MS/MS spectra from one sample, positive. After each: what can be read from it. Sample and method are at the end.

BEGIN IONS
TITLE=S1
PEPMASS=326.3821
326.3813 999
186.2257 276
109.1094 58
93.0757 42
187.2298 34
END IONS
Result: Tentatively Didecyl-dimethylammonium, CCCCCCCCCC[N+](C)(C)CCCCCCCCCC or a related isomer (C22H48N, [M]+). Retention time: 7.5 min.

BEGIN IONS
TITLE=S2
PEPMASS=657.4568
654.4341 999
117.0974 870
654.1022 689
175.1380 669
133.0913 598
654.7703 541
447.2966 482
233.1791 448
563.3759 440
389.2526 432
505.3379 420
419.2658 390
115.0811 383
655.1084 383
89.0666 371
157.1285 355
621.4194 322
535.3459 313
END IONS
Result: Best ion formula, uncertain: C34H66NaO10+. This spectrum alone may not be enough to confirm it. Much of the strong signal is not assigned to this ion. Retention time: 9.6 min.

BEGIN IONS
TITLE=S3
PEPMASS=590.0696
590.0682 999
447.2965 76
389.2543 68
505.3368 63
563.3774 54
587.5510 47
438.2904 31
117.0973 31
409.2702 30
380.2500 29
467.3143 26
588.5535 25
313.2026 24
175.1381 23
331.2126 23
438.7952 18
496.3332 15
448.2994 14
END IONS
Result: Reads as inorganic or metal-containing ion. A better scan would help confirm this. Estimated probability 0.78. Retention time: 10.1 min.

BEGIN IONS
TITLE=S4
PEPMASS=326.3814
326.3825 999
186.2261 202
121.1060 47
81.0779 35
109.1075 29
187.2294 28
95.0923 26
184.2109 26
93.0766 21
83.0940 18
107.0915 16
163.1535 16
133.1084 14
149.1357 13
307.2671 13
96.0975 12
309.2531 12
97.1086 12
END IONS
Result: Best ion formula, uncertain: C22H48N+. A better scan would help confirm this. Retention time: 7.4 min.

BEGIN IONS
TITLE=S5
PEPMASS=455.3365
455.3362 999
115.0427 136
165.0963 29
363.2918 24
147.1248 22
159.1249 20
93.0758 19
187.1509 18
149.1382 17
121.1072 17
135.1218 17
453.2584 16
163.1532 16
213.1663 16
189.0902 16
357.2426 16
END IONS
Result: Best ion formula, uncertain: C24H48NaO6+. A better scan would help confirm this. Retention time: 7.3 min.

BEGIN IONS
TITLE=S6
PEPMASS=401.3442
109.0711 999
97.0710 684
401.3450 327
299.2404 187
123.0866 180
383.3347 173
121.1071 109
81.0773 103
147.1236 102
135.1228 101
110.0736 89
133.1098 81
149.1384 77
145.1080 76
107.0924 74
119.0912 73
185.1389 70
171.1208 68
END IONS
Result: Ion C27H45O2+, likely [M+H]+ of C27H44O2; structure open. Much of the strong signal is not assigned to this ion. Retention time: 8.2 min.

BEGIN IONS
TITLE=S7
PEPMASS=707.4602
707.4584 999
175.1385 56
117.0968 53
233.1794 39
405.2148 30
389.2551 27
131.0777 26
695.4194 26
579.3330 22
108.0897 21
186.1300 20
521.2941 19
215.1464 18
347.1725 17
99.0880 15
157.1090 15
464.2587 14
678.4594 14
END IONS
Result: Best ion formula, uncertain: C34H68NaO13+. A better scan would help confirm this. Retention time: 8.1 min.

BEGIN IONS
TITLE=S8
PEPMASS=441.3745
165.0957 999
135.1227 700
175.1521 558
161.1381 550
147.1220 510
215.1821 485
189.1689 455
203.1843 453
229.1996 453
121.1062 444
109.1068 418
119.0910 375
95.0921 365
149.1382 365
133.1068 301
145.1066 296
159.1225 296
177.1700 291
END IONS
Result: The ion is C30H49O2+. A better scan would help confirm this. Much of the strong signal is not assigned to this ion. Retention time: 7.6 min.

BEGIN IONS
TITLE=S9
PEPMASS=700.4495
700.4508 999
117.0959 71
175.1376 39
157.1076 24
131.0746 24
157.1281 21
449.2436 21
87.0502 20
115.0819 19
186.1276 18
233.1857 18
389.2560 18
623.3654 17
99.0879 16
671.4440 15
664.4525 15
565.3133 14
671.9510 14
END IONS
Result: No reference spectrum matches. No confident formula. Retention time: 7.9 min.

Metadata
Organism: Mus musculus
Mass spectrometer: impact
Sample: method: LC-MS C18 positive ESI, maXis Impact; latitude and longitude as deposited: 32.84 N, 117.26 W; health: Chagas disease (infected); material: feces; time: day 64 post-infection; infection phase: post; treatment: Trypanosoma cruzi infection (CL+Luc); extract: 50% methanol
Keywords: Chagas, fecal, Trypanosoma cruzi
